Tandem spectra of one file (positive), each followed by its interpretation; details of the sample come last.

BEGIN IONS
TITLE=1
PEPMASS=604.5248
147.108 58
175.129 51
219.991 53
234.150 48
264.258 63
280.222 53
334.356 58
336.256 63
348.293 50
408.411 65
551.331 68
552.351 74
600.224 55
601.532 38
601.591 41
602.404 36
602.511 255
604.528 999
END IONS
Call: Best ion formula, uncertain: C36H71NNaO4+. Another ion of the same compound would help confirm this. Retention time: 443 s.

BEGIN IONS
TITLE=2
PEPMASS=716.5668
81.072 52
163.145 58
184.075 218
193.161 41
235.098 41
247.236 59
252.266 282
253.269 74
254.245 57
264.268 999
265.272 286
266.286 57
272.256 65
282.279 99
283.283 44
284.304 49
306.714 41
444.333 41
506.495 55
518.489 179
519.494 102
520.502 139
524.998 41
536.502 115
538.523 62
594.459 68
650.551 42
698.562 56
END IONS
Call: Likely formula C40H77NO9 ([M+H]+, ion C40H78NO9+). Likely class: Sphingolipids. This scan alone may not settle the call. Retention time: 447 s.
Peaks:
  264.268 = C18H34N+
  282.279 = C18H36NO+
  518.489 = C34H64NO2+
  536.502 = C34H66NO3+

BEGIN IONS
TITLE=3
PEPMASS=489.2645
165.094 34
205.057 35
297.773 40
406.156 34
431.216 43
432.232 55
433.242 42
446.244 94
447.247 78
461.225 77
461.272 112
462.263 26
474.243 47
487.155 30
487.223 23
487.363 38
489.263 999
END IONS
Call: Best ion formula, uncertain: C32H33N4O+. This scan alone may not settle the call. Retention time: 440 s.

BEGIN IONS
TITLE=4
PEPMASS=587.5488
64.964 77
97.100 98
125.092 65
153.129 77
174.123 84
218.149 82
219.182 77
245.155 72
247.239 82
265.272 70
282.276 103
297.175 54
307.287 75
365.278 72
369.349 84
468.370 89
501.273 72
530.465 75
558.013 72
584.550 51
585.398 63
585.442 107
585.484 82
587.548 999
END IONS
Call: Best ion formula, uncertain: C36H72N2NaO2+. Another ion of the same compound would help confirm this. Retention time: 442 s.

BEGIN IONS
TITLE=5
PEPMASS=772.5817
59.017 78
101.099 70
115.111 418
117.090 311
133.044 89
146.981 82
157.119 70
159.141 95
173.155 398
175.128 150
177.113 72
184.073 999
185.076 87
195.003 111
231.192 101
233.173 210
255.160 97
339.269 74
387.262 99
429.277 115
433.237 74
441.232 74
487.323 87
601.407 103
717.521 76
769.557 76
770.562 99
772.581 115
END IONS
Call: Best ion formula, uncertain: C43H83NO8P+. Retention time: 439 s.
Peaks:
  115.111 = C7H15O+
  117.090 = C6H13O2+
  233.173 = C12H25O4+
  601.407 = C32H60NO7P+•
  772.581 = C43H83NO8P+ (precursor)

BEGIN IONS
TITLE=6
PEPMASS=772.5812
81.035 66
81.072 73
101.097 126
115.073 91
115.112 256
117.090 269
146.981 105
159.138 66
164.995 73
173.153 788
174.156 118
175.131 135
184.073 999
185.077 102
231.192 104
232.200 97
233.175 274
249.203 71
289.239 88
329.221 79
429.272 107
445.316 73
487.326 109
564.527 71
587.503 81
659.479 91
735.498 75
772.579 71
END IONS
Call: Best ion formula, uncertain: C43H83NO8P+. Retention time: 436 s.
Peaks:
  115.112 = C7H15O+
  159.138 = C9H19O2+
  173.153 = C10H21O2+
  233.175 = C12H25O4+
  587.503 = C38H67O4+
  659.479 = C40H68O5P+

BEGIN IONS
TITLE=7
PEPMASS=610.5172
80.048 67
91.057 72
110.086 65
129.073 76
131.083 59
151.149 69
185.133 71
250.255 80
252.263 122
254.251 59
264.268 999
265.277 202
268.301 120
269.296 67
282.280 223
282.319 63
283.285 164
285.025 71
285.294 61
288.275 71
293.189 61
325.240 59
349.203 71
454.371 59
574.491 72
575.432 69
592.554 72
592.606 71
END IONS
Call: Likely formula C40H67NO3 ([M+H]+, ion C40H68NO3+). Retention time: 463 s.
Peaks:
  264.268 = C18H34N+
  293.189 = C21H25O+

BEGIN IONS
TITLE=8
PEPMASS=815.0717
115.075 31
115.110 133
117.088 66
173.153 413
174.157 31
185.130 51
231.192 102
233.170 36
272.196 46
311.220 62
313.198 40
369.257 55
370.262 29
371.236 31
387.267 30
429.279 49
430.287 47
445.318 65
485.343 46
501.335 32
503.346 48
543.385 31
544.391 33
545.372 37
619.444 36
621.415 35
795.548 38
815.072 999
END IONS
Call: By mass alone: 173.153 C10H21O2+, 115.075 C6H11O2+. Retention time: 463 s.

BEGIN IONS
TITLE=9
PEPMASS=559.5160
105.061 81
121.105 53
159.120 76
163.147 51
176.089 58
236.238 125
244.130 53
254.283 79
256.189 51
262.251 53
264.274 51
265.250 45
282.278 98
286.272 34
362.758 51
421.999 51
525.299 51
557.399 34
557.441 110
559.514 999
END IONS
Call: Best ion formula, uncertain: C34H68N2NaO2+. Another ion of the same compound would help confirm this. Retention time: 444 s.

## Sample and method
Sample origin: Mus musculus
Mass spectrometer: impact
Study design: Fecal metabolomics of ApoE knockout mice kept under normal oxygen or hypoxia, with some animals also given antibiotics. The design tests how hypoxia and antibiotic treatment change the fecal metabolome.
Genotype: ApoE knockout
Material: feces
Study: ApoE-Knockout Mice Hypoxia Antibiotics
Keywords: Fecal, Mouse, Hypoxia
